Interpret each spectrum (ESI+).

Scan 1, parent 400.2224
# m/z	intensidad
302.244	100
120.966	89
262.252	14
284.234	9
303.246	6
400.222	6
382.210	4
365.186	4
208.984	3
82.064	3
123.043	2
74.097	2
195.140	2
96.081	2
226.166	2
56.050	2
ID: Tentatively the lipid SPBP 18:2;O2 (C18H36NO5P, [M+Na]+).

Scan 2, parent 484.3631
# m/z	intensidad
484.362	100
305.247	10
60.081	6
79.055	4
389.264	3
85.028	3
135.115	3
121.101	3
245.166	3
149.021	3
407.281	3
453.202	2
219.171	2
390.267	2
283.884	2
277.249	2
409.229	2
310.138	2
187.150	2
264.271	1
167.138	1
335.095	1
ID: Tentative composition C27H50NO6+.

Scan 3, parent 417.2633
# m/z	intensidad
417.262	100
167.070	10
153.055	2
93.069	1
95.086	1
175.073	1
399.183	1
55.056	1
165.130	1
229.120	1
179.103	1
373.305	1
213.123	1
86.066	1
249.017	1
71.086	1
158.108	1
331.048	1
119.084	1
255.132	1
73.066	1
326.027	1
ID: Tentative composition C25H37O5+. Confidence 0.85.
Peak assignments: 417.262 C25H37O5+ (precursor); 167.070 C9H11O3+; 95.086 C7H11+; 93.069 C7H9+; 71.086 C5H11+
Possible structures for C25H36O5 [M+H]+ (probability): C=C1CCC2C3(C)CCC(O)OC3CCC2(C)C1Cc1c(OC)oc(C)c(C)c1=O 0.23; COc1cc(C)c(O)c2c1C=CC(C)(CCC=C(C)CCCC(C)(C)OC(C)=O)O2 0.03; not listed 0.74

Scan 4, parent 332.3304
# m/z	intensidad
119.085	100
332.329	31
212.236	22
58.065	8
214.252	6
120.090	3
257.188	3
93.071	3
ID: [M]+ of C23H42N; probably dodecyl-[(4-ethylphenyl)methyl]-dimethylazanium, CCCCCCCCCCCC[N+](C)(C)Cc1ccc(CC)cc1 or a near isomer. Likely class: Benzene and substituted derivatives. Confidence 0.71.
Peak assignments: 332.329 C23H42N+ (precursor); 214.252 C14H32N+; 212.236 C14H30N+; 119.085 C9H11+; 58.065 C3H8N+
Possible structures for C23H42N [M]+ (probability): dodecyl-[(4-ethylphenyl)methyl]-dimethylazanium, CCCCCCCCCCCC[N+](C)(C)Cc1ccc(CC)cc1 0.71; not listed 0.29

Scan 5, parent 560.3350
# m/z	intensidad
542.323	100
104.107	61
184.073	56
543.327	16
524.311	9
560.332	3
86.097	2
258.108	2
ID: Likely the lipid LPC 20:4;O (C28H50NO8P, [M+H]+). Confidence 0.81.
Peak assignments: 560.332 C28H51NO8P+ (precursor); 542.323 C28H49NO7P+ (loss of H2O); 524.311 C28H47NO6P+ (loss of 2 H2O); 184.073 C5H15NO4P+; 104.107 C5H14NO+

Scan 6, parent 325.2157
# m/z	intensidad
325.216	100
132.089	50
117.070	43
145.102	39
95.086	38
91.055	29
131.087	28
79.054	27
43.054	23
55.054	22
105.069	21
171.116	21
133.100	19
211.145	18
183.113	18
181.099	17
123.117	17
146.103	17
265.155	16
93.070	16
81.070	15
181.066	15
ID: Composition C22H29O2+; not identified further.

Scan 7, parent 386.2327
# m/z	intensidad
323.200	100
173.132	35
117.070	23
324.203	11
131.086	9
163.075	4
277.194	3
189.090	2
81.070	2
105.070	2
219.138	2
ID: [M+NH4]+ of C23H28O4; best candidate, uncertain: CC(C(=O)O)c1ccc(CCCCCc2ccc(C(C)C(=O)O)cc2)cc1. Likely class: Prenol lipids. Confidence 0.54.
Peak assignments: 323.200 C22H27O2+ (loss of CH5NO2); 173.132 C13H17+; 131.086 C10H11+; 117.070 C9H9+
Possible structures for C23H28O4 [M+NH4]+ (probability): CC(C(=O)O)c1ccc(CCCCCc2ccc(C(C)C(=O)O)cc2)cc1 0.54; 2-[4-[7-[4-(carboxymethyl)phenyl]heptyl]phenyl]acetic acid, O=C(O)Cc1ccc(CCCCCCCc2ccc(CC(=O)O)cc2)cc1 0.09; CC(C(=O)O)c1ccc(CC(C)(C)Cc2ccc(C(C)C(=O)O)cc2)cc1 0.05; not listed 0.32

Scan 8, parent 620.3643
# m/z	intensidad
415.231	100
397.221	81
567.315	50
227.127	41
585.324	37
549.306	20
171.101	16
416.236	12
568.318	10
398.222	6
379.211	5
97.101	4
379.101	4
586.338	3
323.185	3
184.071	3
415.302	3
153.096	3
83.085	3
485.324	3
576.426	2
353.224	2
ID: Tentative composition C30H54NO12+.
Peak assignments: 585.324 C30H49O11+ (loss of H2O + NH3); 567.315 C30H47O10+ (loss of 2 H2O + NH3); 549.306 C30H45O9+ (loss of H9NO3); 415.231 C21H35O8+; 397.221 C21H33O7+; 227.127 C12H19O4+; 171.101 C9H15O3+

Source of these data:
Organism: Homo sapiens
MS platform: 6545 Q-TOF LC/MS
Project: Metabolomics Workbench ST001753 - GNPS Modifying Chromatography Conditions for Improved Unknown Feature Identification in Untargeted Metabolomics
Keywords: GNPS
